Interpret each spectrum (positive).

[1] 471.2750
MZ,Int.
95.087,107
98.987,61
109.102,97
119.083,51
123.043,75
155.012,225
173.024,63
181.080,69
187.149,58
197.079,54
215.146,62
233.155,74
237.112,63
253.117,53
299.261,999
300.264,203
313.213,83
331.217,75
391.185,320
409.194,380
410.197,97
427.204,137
Likely the lipid LPG 15:0 (C21H43O9P, [M+H]+). A better scan would help confirm this. Retention 377 s.
Fragment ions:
  331.217 C17H31O6+ loss of C4H13O3P
  313.213 C14H34O5P+ loss of C7H10O4
  299.261 C18H35O3+ loss of C3H9O6P
  233.155 C15H21O2+
  215.146 C15H19O+
  187.149 C14H19+
  109.102 C8H13+
  95.087 C7H11+

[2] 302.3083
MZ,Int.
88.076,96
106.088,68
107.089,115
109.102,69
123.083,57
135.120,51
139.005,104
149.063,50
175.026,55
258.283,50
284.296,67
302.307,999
Ion formula probably C18H40NO2+. Retention 354 s.

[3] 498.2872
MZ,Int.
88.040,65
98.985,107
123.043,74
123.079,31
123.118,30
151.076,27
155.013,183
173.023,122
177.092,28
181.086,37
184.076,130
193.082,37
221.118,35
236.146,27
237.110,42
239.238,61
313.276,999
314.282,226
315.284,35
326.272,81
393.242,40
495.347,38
Tentatively the lipid LPS 16:0 (C22H44NO9P, [M+H]+). Retention 381 s.
Fragment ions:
  393.242 C19H38O6P+ loss of C3H7NO3
  326.272 C19H36NO3+ loss of C3H9O6P
  313.276 C19H37O3+ loss of C3H8NO6P
  239.238 C16H31O+
  98.985 H4O4P+
  88.040 C3H6NO2+

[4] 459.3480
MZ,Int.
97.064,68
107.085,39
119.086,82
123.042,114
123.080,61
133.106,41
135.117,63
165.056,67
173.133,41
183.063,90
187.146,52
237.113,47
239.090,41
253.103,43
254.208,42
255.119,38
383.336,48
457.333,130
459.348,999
Ion formula probably C29H47O4+. A better scan would help confirm this. Retention 328 s.

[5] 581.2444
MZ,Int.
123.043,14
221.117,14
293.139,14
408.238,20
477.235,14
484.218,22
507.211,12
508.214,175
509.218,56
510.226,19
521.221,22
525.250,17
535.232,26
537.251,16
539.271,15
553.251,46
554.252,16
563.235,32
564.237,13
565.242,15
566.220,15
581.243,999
Ion formula probably C33H33N4O6+. A better scan would help confirm this. Retention 383 s.
Fragment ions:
  581.243 C33H33N4O6+ precursor
  563.235 C33H31N4O5+ loss of H2O
  553.251 C32H33N4O5+ loss of CO
  537.251 C32H33N4O4+ loss of CO2
  535.232 C32H31N4O4+ loss of CH2O2
  525.250 C31H33N4O4+ loss of C2O2
  521.221 C31H29N4O4+ loss of C2H4O2
  510.226 C32H32NO5+ loss of CHN3O
  508.214 C32H30NO5+ loss of CH3N3O
  507.211 C30H27N4O4+ loss of C3H6O2
  484.218 C30H30NO5+ loss of C3H3N3O
  408.238 C29H30NO+ loss of C4H3N3O5
Ranked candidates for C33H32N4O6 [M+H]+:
  CCC1=C(C)c2cc3nc(cc4[nH]c(c5c6[nH]c(cc1n2)c(C)c6OC(=O)C5=O)C(CCC(=O)O)C4C)C(C)=C3C1CO1 (in silico) 7%
  CCC1=C(C)c2cc3nc(cc4[nH]c(c5c6[nH]c(cc1n2)c(C)c6C(=O)OC5=O)C(CCC(=O)O)C4C)C(C)=C3C(C)=O 4%
  C=CC1=C(C)c2nc1cc1nc(cc3[nH]c(cc4[nH]c(c(C)c4CCC(=O)O)c2C(=O)O)c(C(=O)O)c3C)C(CC)=C1C 3%
  not listed 86%

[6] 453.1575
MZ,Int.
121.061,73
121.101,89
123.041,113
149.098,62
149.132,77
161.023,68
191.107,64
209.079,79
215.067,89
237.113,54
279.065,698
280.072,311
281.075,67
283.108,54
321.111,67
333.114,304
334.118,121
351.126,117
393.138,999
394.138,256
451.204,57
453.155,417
C25H25O8+; most likely C25H24O8 as [M+H]+. No structure assigned. Retention 311 s.
Fragment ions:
  453.155 C25H25O8+ precursor
  393.138 C23H21O6+ loss of C2H4O2
  351.126 C21H19O5+ loss of C4H6O3
  333.114 C21H17O4+ loss of C4H8O4
  321.111 C20H17O4+ loss of C5H8O4
  279.065 C17H11O4+ loss of C8H14O4
  191.107 C12H15O2+
  161.023 C9H5O3+
  149.132 C11H17+
  149.098 C10H13O+
  121.101 C9H13+

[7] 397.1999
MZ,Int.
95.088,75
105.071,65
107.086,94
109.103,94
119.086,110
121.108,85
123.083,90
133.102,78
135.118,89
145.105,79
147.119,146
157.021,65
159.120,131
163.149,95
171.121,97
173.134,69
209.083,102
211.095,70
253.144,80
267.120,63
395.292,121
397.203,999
Ion formula probably C22H30NaO5+. A better scan would help confirm this. Retention 379 s.
Fragment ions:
  397.203 C22H30NaO5+ precursor
  267.120 C12H20NaO5+ loss of C10H10
  211.095 C9H16NaO4+ loss of C13H14O
  173.134 C13H17+
  163.149 C12H19+
  147.119 C11H15+
  135.118 C10H15+
  133.102 C10H13+
  123.083 C8H11O+
  119.086 C9H11+
  109.103 C8H13+
  107.086 C8H11+
  105.071 C8H9+
  95.088 C7H11+

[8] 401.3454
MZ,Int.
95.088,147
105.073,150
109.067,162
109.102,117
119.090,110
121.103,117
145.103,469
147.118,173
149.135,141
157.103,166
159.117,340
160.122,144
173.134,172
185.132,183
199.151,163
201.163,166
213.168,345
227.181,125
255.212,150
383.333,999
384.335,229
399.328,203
Likely 5beta-cholestane-3alpha,7alpha,12alpha,26-tetrol, CC(CO)CCCC(C)C1CCC2C3C(O)CC4CC(O)CCC4(C)C3CC(O)C12C or a close isomer (C27H48O4, [M+H-2H2O]+). Retention 373 s.
Fragment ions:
  383.333 C27H43O+ loss of H2O
  255.212 C19H27+ loss of C8H18O2
  227.181 C17H23+ loss of C10H22O2
  201.163 C15H21+
  199.151 C15H19+
  185.132 C14H17+
  173.134 C13H17+
  159.117 C12H15+
  157.103 C12H13+
  149.135 C11H17+
  147.118 C11H15+
  145.103 C11H13+
  121.103 C9H13+
  109.102 C8H13+
  109.067 C7H9O+
Ranked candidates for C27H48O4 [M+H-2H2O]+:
  5beta-cholestane-3alpha,7alpha,12alpha,26-tetrol, CC(CO)CCCC(C)C1CCC2C3C(O)CC4CC(O)CCC4(C)C3CC(O)C12C 11%
  not listed 89%

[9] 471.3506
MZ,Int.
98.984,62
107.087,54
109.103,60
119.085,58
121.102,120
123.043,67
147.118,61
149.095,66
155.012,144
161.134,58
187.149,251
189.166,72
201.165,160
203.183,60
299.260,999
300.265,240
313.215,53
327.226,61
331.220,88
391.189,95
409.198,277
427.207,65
Ion formula probably C30H47O4+. Retention 380 s.
Fragment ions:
  313.215 C21H29O2+ loss of C9H18O2
  299.260 C18H35O3+ loss of C12H12O
  203.183 C15H23+
  201.165 C15H21+
  189.166 C14H21+
  187.149 C14H19+
  161.134 C12H17+
  147.118 C11H15+
  121.102 C9H13+
  119.085 C9H11+
  109.103 C8H13+
  107.087 C8H11+

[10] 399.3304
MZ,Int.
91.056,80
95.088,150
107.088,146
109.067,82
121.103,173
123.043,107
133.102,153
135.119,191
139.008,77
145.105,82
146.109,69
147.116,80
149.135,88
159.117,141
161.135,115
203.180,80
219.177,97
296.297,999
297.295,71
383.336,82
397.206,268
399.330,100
Ion formula probably C27H43O2+. This spectrum alone may not be enough to confirm it. Retention 388 s.

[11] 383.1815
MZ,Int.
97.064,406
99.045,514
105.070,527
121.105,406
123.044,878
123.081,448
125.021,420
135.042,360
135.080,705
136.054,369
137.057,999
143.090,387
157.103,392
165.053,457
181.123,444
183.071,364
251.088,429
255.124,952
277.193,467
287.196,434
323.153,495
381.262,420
Ion formula probably C21H28NaO5+. A better scan would help confirm this. Retention 362 s.
Fragment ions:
  251.088 C11H16NaO5+ loss of C10H12
  181.123 C11H17O2+
  165.053 C7H10NaO3+
  157.103 C12H13+
  135.042 C6H8NaO2+
  125.021 C4H6NaO3+
  123.081 C8H11O+
  105.070 C8H9+
  99.045 C5H7O2+

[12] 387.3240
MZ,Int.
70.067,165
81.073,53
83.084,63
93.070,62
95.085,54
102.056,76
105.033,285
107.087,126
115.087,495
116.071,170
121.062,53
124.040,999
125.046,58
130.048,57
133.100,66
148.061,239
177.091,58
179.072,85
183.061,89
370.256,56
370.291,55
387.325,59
Ion formula probably C21H43N2O4+. Retention 340 s.
Fragment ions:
  387.325 C21H43N2O4+ precursor
  179.072 C10H11O3+
  177.091 C11H13O2+
  148.061 C5H10NO4+
  133.100 C5H13N2O2+
  124.040 C6H6NO2+
  121.062 C3H9N2O3+
  116.071 C5H10NO2+
  115.087 C5H11N2O+
  107.087 C8H11+
  105.033 C7H5O+
  102.056 C4H8NO2+
  95.085 C7H11+
  93.070 C7H9+
  70.067 C4H8N+

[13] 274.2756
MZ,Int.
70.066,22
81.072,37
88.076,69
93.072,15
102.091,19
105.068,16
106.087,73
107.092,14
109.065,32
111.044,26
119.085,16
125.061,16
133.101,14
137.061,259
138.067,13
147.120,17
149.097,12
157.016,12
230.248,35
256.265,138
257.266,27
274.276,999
Composition C16H36NO2+; not identified further. Retention 313 s.
Fragment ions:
  274.276 C16H36NO2+ precursor
  256.265 C16H34NO+ loss of H2O
  230.248 C14H32NO+ loss of C2H4O
  93.072 C7H9+ loss of C9H27NO2
  81.072 C6H9+ loss of C10H27NO2

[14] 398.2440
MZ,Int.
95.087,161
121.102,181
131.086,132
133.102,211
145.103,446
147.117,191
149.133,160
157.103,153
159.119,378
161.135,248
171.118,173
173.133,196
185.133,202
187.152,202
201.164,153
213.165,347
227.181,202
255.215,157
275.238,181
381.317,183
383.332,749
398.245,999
Ion formula probably C21H33N3NaO3+. Another ion of the same compound would help confirm this. Retention 331 s.
Fragment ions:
  398.245 C21H33N3NaO3+ precursor
  171.118 C13H15+
  161.135 C12H17+
  159.119 C12H15+
  157.103 C12H13+
  149.133 C11H17+
  147.117 C11H15+
  145.103 C11H13+
  133.102 C10H13+
  121.102 C9H13+
  95.087 C7H11+

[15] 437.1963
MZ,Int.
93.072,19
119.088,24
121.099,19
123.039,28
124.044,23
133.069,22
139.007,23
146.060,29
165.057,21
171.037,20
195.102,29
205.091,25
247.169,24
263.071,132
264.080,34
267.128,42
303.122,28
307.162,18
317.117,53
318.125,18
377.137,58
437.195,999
Tentatively Eplerenone, COC(=O)C1CC2=CC(=O)CCC2(C)C23OC2CC2(C)C(CCC24CCC(=O)O4)C13 (C24H30O6, [M+Na]+). A better scan would help confirm this. Retention 344 s.
Fragment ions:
  437.195 C24H30NaO6+ precursor
  377.137 C21H22NaO5+ loss of C3H8O
  263.071 C15H12NaO3+ loss of C9H18O3
  165.057 C9H9O3+
  119.088 C9H11+
  93.072 C7H9+
Ranked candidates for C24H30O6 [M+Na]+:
  Eplerenone, COC(=O)C1CC2=CC(=O)CCC2(C)C23OC2CC2(C)C(CCC24CCC(=O)O4)C13 60%
  COC(=O)C1CC2=CC(=O)CCC2(C)C23OC2CC2(C)C(CCC24CC(=O)CO4)C13 4%
  not listed 36%

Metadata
Source: Ceratotherium simum simum
Acquired on: maXis
Preparation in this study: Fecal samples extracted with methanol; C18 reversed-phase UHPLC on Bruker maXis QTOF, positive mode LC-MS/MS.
Material: feces
Method: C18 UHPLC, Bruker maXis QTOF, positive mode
Extract: methanol
Study: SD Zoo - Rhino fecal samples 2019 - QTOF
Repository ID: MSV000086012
